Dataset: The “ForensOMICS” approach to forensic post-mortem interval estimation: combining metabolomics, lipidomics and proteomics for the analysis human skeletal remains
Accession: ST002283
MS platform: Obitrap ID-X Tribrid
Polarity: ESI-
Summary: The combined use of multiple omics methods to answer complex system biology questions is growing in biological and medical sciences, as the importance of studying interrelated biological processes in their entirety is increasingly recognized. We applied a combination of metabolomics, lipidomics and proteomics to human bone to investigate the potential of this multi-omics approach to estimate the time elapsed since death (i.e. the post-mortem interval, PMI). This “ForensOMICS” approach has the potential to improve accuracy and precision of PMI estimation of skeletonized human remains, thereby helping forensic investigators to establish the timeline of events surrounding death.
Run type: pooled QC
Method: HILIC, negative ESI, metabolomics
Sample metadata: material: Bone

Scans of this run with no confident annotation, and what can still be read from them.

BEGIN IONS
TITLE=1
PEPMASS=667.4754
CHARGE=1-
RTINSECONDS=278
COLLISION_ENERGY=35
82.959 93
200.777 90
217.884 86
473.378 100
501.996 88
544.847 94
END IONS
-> Ion formula probably C38H67O9-. Another ion of the same compound would help confirm this. Some main peaks are unassigned, so the spectrum may be mixed.

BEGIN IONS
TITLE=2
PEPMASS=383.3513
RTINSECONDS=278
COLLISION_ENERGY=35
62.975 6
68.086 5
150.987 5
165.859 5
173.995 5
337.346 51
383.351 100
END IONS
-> Ion formula probably C24H47O3-. Estimated probability 0.65.
Peaks:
- 383.351 = C24H47O3- precursor
- 337.346 = C23H45O-

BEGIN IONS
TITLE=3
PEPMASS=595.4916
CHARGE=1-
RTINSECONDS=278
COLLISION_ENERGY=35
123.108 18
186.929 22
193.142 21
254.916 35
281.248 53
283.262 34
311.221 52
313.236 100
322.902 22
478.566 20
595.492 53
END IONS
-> Ion formula probably C36H67O6-. Estimated probability 0.82.
Peaks:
- 595.492 = C36H67O6- precursor
- 313.236 = C18H33O4-
- 311.221 = C18H31O4-
- 283.262 = C18H35O2-
- 281.248 = C18H33O2-

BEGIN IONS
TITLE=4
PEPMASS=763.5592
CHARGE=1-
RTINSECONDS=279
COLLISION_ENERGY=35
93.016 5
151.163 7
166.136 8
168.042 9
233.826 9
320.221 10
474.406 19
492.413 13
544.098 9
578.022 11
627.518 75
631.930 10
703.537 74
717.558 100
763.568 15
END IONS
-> The ion is C40H80N2O9P-.

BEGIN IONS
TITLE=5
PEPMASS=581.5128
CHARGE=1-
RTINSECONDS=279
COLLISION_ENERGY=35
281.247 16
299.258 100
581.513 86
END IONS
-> Ion C36H69O5-, likely [M-H]- of C36H70O5; structure open. Estimated probability 0.79.
Peaks:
- 581.513 = C36H69O5- precursor
- 299.258 = C18H35O3-
- 281.247 = C18H33O2-
Chance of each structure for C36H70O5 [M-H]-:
- 12-(12-hydroxyoctadecanoyloxy)octadecanoic acid, CCCCCCC(O)CCCCCCCCCCC(=O)OC(CCCCCC)CCCCCCCCCCC(=O)O (0.10)
- 12-(7-hydroxyoctadecanoyloxy)octadecanoic acid, CCCCCCCCCCCC(O)CCCCCC(=O)OC(CCCCCC)CCCCCCCCCCC(=O)O (0.09)
- 2-(12-hydroxyoctadecanoyloxy)octadecanoic acid, CCCCCCCCCCCCCCCCC(OC(=O)CCCCCCCCCCC(O)CCCCCC)C(=O)O (0.08)
- 4-(12-hydroxyoctadecanoyloxy)octadecanoic acid, CCCCCCCCCCCCCCC(CCC(=O)O)OC(=O)CCCCCCCCCCC(O)CCCCCC (0.03)
- 17-(17-carboxyheptadecan-2-yloxy)octadecanoic acid, CC(CCCCCCCCCCCCCCCC(=O)O)OC(C)CCCCCCCCCCCCCCCC(=O)O (0.03)
- other (0.67)

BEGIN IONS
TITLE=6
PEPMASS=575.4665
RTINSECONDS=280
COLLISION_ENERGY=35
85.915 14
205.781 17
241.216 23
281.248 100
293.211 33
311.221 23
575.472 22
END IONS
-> Ion formula probably C36H63O5-. Class: Fatty Acyls. Estimated probability 0.84.
Peaks:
- 575.472 = C36H63O5- precursor
- 311.221 = C18H31O4-
- 293.211 = C18H29O3-
- 281.248 = C18H33O2-
- 241.216 = C15H29O2-

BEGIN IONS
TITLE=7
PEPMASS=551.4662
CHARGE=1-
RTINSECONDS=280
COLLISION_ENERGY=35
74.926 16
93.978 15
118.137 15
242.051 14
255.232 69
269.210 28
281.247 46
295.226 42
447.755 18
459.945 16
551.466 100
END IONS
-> Ion C34H63O5-, likely [M-H]- of C34H64O5; structure open. Estimated probability 0.90.
Peaks:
- 551.466 = C34H63O5- precursor
- 295.226 = C18H31O3-
- 281.247 = C18H33O2-
- 269.210 = C16H29O3-
- 255.232 = C16H31O2-

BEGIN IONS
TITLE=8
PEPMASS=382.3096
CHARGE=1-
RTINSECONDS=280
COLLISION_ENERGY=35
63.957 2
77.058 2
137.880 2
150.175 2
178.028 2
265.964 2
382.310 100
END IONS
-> Ion formula probably C26H40NO-. A better scan would help confirm this.

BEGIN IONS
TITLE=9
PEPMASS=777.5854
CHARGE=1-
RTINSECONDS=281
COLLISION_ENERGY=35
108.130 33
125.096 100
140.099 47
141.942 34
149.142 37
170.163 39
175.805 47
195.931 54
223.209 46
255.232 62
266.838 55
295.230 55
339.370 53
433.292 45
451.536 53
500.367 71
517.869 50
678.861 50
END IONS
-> The ion is C46H81O9-. A better scan would help confirm this. Some main peaks are unassigned, so the spectrum may be mixed.

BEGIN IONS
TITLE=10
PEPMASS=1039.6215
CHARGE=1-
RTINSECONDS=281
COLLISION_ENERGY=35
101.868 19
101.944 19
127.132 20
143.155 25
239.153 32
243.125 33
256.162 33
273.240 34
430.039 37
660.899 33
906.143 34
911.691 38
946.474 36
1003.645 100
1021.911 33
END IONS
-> Mass differences fit HCl to 1003.645. Formula: undetermined. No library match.

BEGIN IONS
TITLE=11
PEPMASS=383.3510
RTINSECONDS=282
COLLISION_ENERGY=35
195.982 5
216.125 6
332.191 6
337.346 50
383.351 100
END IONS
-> Ion formula probably C24H47O3-. Class: Fatty Acyls. Estimated probability 0.87. The spectrum may be mixed.
Peaks:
- 383.351 = C24H47O3- precursor
- 337.346 = C23H45O-

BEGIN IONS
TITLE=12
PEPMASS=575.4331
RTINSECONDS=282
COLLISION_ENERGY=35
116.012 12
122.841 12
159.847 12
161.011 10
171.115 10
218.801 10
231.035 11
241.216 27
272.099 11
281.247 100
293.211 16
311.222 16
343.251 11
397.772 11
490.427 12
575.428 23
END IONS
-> Ion formula probably C35H59O6-. A better scan would help confirm this. Estimated probability 0.88. The spectrum may be mixed.
Peaks:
- 575.428 = C35H59O6- precursor
- 311.222 = C18H31O4-
- 293.211 = C18H29O3-
- 281.247 = C18H33O2-
- 241.216 = C15H29O2-

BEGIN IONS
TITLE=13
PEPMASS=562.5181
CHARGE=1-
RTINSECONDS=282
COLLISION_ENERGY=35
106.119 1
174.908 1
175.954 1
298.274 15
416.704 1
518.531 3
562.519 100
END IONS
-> Ion formula probably C36H68NO3-. A better scan would help confirm this. Estimated probability 0.76.
Peaks:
- 562.519 = C36H68NO3- precursor
- 518.531 = C35H68NO-
- 298.274 = C18H36NO2-

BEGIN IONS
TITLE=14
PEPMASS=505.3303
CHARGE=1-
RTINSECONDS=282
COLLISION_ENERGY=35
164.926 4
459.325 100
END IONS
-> The ion is C33H45O4-. A better scan would help confirm this. Estimated probability 0.94.
Peaks:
- 459.325 = C32H43O2-

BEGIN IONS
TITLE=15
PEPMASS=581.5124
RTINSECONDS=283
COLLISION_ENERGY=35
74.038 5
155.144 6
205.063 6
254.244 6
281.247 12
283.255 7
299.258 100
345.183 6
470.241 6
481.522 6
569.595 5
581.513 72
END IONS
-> Ion formula probably C36H69O5-. Estimated probability 0.67.
Peaks:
- 581.513 = C36H69O5- precursor
- 299.258 = C18H35O3-
- 281.247 = C18H33O2-
- 155.144 = C10H19O-
Chance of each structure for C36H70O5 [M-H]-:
- 12-(12-hydroxyoctadecanoyloxy)octadecanoic acid, CCCCCCC(O)CCCCCCCCCCC(=O)OC(CCCCCC)CCCCCCCCCCC(=O)O (0.12)
- 12-(7-hydroxyoctadecanoyloxy)octadecanoic acid, CCCCCCCCCCCC(O)CCCCCC(=O)OC(CCCCCC)CCCCCCCCCCC(=O)O (0.06)
- 2-(12-hydroxyoctadecanoyloxy)octadecanoic acid, CCCCCCCCCCCCCCCCC(OC(=O)CCCCCCCCCCC(O)CCCCCC)C(=O)O (0.03)
- CCCCCCCCC(CCCCCCCCC(=O)O)OC(=O)CCCCCCCCCCC(O)CCCCCC (in silico) (0.03)
- other (0.76)

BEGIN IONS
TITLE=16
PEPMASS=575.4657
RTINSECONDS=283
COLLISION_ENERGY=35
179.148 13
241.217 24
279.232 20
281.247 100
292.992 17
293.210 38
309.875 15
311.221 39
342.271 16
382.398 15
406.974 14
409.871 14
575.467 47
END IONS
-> Ion formula probably C36H63O5-. Estimated probability 0.84.
Peaks:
- 575.467 = C36H63O5- precursor
- 311.221 = C18H31O4-
- 293.210 = C18H29O3-
- 281.247 = C18H33O2-
- 279.232 = C18H31O2-
- 241.217 = C15H29O2-

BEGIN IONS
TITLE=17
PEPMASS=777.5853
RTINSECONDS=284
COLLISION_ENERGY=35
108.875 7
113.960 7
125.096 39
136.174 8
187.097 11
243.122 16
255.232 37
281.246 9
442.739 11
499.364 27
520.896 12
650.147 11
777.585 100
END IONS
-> Ion formula probably C46H81O9-.
Peaks:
- 777.585 = C46H81O9- precursor
- 499.364 = C28H51O7-
- 281.246 = C18H33O2-
- 255.232 = C16H31O2-
- 243.122 = C12H19O5-
- 187.097 = C9H15O4-
- 125.096 = C8H13O-

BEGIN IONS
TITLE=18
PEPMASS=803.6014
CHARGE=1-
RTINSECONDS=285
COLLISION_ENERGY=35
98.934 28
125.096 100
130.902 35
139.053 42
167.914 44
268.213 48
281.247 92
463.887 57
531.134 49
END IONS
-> Ion formula probably C48H83O9-. Another ion of the same compound would help confirm this. Some main peaks are unassigned, so the spectrum may be mixed.

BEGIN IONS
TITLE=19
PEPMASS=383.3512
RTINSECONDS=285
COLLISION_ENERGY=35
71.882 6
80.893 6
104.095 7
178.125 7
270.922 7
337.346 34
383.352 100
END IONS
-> Ion formula probably C24H47O3-. Estimated probability 0.65. The spectrum may be mixed.
Peaks:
- 383.352 = C24H47O3- precursor
- 337.346 = C23H45O-

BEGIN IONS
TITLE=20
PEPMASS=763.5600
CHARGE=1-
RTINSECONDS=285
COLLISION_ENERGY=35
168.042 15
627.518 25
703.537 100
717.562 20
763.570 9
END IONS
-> Ion formula probably C40H80N2O9P-. A better scan would help confirm this. Estimated probability 0.76.
Peaks:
- 703.537 = C38H76N2O7P-
- 168.042 = C4H11NO4P-

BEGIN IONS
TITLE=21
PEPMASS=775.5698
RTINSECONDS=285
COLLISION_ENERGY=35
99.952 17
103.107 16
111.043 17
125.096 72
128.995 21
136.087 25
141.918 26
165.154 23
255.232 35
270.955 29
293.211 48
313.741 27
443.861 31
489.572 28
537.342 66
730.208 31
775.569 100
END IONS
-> The ion is C46H79O9-. A better scan would help confirm this.

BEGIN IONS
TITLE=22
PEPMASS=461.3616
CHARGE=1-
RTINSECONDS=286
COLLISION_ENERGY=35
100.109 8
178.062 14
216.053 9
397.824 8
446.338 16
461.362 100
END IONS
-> Ion C29H49O4-, likely [M-H]- of C29H50O4; structure open. A better scan would help confirm this. Estimated probability 0.80. The spectrum may be mixed.

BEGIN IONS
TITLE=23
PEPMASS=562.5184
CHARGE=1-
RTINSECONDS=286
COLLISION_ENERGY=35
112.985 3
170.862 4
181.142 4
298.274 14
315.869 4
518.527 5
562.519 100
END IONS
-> Ion formula probably C36H68NO3-. A better scan would help confirm this. Estimated probability 0.76.
Peaks:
- 562.519 = C36H68NO3- precursor
- 518.527 = C35H68NO-
- 298.274 = C18H36NO2-

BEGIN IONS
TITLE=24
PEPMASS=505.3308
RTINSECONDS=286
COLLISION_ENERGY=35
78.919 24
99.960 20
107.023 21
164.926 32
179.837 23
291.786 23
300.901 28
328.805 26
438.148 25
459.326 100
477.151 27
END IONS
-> The ion is C33H45O4-. A better scan would help confirm this. Some main peaks are unassigned, so the spectrum may be mixed.

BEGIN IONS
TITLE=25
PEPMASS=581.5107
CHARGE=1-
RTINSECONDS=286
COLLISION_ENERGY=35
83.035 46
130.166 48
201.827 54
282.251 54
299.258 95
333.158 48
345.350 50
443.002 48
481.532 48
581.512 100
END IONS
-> Ion formula probably C36H69O5-. A better scan would help confirm this.
